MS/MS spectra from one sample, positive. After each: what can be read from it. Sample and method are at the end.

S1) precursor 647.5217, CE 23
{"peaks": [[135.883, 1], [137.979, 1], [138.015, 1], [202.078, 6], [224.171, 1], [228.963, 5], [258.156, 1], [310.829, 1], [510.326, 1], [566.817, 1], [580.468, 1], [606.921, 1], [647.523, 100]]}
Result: The ion is C38H72NaO6+. This ion alone may not settle the call. Observed at 15.4 min.

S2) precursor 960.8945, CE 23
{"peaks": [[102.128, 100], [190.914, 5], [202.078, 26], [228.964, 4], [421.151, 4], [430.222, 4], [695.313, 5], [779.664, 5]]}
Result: The ion is C61H118NO6+. Class: Glycerolipids. A better scan would help confirm this. Estimated probability 0.92. Observed at 15.4 min.

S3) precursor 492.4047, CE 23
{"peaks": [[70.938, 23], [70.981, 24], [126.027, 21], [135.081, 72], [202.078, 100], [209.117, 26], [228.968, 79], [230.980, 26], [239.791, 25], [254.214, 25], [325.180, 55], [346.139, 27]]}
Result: Best ion formula, uncertain: C30H54NO4+. A better scan would help confirm this. Much of the strong signal is not assigned to this ion. Observed at 15.4 min.

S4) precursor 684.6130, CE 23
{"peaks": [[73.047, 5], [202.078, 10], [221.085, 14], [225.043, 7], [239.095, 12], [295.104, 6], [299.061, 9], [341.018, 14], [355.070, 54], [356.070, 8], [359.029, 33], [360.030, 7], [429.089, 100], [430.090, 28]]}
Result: Reads as siloxane background ion. Estimated probability 0.95. The spectrum may be mixed. Observed at 15.4 min.

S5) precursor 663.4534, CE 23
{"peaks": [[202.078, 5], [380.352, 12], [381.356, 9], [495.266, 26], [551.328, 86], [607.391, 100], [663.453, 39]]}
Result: [M+H]+ of C42H63O4P, probably Tris(2,4-di-tert-butylphenyl)phosphate, CC(C)(C)c1ccc(OP(=O)(Oc2ccc(C(C)(C)C)cc2C(C)(C)C)Oc2ccc(C(C)(C)C)cc2C(C)(C)C)c(C(C)(C)C)c1. Class: Organic phosphoric acids and derivatives. Estimated probability 0.78. Observed at 15.5 min.
Ranked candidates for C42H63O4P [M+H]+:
Tris(2,4-di-tert-butylphenyl)phosphate, CC(C)(C)c1ccc(OP(=O)(Oc2ccc(C(C)(C)C)cc2C(C)(C)C)Oc2ccc(C(C)(C)C)cc2C(C)(C)C)c(C(C)(C)C)c1, p=0.78
not listed, p=0.22
Peak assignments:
m/z 663.453 C42H64O4P+ (precursor)
m/z 607.391 C38H56O4P+ loss of C4H8
m/z 551.328 C34H48O4P+
m/z 495.266 C30H40O4P+

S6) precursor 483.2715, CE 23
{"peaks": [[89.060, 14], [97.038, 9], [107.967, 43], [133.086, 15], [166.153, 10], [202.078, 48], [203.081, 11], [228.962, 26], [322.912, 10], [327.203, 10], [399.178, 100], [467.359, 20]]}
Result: Best ion formula, uncertain: C27H40NaO6+. This ion alone may not settle the call. Estimated probability 0.85. Observed at 15.5 min.
Peak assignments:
m/z 399.178 C21H28NaO6+ loss of C6H12
m/z 202.078 C16H10+•

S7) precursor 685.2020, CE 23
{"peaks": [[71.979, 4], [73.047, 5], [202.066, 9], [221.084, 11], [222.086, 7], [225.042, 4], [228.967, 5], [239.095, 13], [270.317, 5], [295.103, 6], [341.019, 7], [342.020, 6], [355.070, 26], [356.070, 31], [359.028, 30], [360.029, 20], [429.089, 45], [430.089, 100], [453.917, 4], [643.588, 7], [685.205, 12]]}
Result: Reads as siloxane background ion. Estimated probability 0.95. The spectrum may be mixed. Observed at 15.5 min.

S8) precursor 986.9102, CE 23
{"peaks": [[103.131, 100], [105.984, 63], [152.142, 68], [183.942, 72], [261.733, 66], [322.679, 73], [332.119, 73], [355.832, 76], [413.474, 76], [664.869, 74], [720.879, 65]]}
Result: Best ion formula, uncertain: C63H120NO6+. Much of the strong signal is not assigned to this ion. Observed at 15.5 min.

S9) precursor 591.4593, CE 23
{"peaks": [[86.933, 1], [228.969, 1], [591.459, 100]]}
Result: Best ion formula, uncertain: C34H64NaO6+. A better scan would help confirm this. Observed at 15.5 min.

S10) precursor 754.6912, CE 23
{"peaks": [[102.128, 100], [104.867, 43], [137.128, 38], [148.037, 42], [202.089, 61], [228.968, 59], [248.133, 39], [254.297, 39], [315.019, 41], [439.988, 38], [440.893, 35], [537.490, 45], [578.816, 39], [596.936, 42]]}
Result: Best ion formula, uncertain: C46H92NO6+. Much of the strong signal is not assigned to this ion. Observed at 15.6 min.

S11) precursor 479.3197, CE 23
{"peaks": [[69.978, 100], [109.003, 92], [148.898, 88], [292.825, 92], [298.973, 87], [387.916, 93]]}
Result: Best ion formula, uncertain: C27H44NO6+. The selected precursor is its M+1 isotope peak. The spectrum may be mixed. Observed at 15.6 min.

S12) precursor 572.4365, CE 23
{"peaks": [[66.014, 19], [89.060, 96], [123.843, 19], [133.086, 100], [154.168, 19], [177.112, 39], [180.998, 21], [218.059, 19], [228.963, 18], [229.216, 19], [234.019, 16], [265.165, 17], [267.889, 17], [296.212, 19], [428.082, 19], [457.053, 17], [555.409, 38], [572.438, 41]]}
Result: Best ion formula, uncertain: C28H62NO10+. Estimated probability 0.53. Observed at 15.6 min.
Ranked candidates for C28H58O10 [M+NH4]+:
CCCCCCCCCCOCCOCCOCCOCCOCCOCCOCCOCCOCCO, p=0.17
not listed, p=0.83
Peak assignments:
m/z 572.438 C28H62NO10+ (precursor)
m/z 555.409 C28H59O10+ loss of NH3
m/z 265.165 C12H25O6+
m/z 229.216 C14H29O2+
m/z 180.998 C4H5O8+
m/z 177.112 C8H17O4+
m/z 133.086 C6H13O3+
m/z 89.060 C4H9O2+

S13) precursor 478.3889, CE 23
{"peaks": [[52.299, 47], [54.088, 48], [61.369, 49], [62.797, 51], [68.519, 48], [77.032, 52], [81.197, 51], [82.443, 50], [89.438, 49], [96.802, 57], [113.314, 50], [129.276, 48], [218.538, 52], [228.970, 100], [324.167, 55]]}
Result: Best ion formula, uncertain: C29H52NO4+. Much of the strong signal is not assigned to this ion. Observed at 15.6 min.

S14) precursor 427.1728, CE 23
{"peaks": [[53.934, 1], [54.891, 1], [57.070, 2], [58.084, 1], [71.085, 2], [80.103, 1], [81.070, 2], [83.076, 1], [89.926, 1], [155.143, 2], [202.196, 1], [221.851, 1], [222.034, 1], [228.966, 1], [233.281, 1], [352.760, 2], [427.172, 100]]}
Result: Best ion formula, uncertain: C22H28NaO7+. A better scan would help confirm this. Observed at 15.7 min.

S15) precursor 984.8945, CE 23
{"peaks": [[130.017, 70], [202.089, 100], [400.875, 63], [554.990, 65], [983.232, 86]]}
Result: Best ion formula, uncertain: C63H118NO6+. Much of the strong signal is not assigned to this ion. Observed at 15.7 min.

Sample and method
Sample origin: Homo sapiens
Acquired on: Thermo Orbitrap Exploris 240
Preparation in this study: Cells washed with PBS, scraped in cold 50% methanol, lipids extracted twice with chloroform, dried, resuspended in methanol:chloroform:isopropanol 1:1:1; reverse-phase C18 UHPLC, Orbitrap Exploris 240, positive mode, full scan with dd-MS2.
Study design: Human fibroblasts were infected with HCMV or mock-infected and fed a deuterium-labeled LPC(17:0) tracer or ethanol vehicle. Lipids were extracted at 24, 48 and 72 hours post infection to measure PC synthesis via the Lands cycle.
Sample metadata: material: cultured fibroblast cells; treatment: HCMV infection (TB40/E-GFP); time: 48 hours post infection; strain: HFF-hTERT fibroblasts
Data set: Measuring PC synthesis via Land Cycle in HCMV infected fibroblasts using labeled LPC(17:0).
